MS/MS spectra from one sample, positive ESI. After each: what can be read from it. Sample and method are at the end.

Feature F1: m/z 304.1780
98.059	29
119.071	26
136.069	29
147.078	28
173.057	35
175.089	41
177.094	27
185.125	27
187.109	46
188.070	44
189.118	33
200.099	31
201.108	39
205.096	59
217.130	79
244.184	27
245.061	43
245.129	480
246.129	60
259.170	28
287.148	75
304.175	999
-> Best ion formula, uncertain: C15H22N5O2+. This scan alone may not settle the call. Confidence 0.55. Observed at 1.2 min.
Chance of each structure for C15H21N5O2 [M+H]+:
N=C(N)NCCCC1NC(=O)C(Cc2ccccc2)NC1=O, p=0.40
not listed, p=0.60

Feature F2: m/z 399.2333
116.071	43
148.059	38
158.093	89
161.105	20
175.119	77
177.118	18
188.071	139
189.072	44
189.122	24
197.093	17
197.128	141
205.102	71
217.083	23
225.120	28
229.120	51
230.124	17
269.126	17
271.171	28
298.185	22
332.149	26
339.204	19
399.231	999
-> Low-mass fragments fit 116.071 C5H10NO2+. Observed at 1.2 min.

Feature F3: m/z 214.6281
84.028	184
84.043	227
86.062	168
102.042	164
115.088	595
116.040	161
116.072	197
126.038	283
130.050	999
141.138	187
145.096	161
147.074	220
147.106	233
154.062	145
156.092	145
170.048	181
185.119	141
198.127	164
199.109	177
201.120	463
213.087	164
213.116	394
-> Unknown. Observed at 1.5 min.

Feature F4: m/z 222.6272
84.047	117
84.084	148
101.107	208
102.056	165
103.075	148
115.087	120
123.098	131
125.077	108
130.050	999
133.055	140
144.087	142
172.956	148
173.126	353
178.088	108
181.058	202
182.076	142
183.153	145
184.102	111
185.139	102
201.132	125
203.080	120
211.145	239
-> Not annotated. Observed at 1.3 min.

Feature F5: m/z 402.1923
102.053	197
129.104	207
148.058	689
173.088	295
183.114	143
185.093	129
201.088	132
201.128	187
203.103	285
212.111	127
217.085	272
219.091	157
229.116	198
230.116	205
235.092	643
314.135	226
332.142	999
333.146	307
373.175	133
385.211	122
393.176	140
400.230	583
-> Low-mass fragments fit 129.104 C6H13N2O+, 102.053 C4H8NO2+. Observed at 1.4 min.

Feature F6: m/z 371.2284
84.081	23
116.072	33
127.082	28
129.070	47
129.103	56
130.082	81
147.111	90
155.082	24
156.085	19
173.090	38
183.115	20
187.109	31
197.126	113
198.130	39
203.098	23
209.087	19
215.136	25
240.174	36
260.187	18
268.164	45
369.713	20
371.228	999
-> Best ion formula, uncertain: C17H31N4O5+. This scan alone may not settle the call. Confidence 0.81. Observed at 0.9 min.

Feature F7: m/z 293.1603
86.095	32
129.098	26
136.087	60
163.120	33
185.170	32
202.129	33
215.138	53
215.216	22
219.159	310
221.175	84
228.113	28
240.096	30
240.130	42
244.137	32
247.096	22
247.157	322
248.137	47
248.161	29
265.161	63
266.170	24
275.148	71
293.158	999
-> Precursor loses CH2O2 to 247.157, C2H2O3 to 219.159. Best ion formula, uncertain: C14H21N4O3+. This scan alone may not settle the call. Confidence 0.76. Observed at 1.2 min.

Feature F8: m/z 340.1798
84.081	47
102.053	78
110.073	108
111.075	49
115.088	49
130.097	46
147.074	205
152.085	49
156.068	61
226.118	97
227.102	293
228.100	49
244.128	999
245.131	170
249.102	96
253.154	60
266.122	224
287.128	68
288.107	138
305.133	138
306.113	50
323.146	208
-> Best ion formula, uncertain: C18H22N5O2+. This scan alone may not settle the call. Much of the strong signal is not assigned to this ion. Observed at 1.2 min.

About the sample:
Source: Staphylococcus epidermidis
Instrument: maXis
Preparation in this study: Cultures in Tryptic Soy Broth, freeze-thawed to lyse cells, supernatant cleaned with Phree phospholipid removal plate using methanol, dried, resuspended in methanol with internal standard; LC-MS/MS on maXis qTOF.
Run details: extract: methanol; setting: healthy human skin isolate; medium: Tryptic Soy Broth; material: bacterial culture supernatant extract
Study: Staphylococcus healthy skin isolates
MassIVE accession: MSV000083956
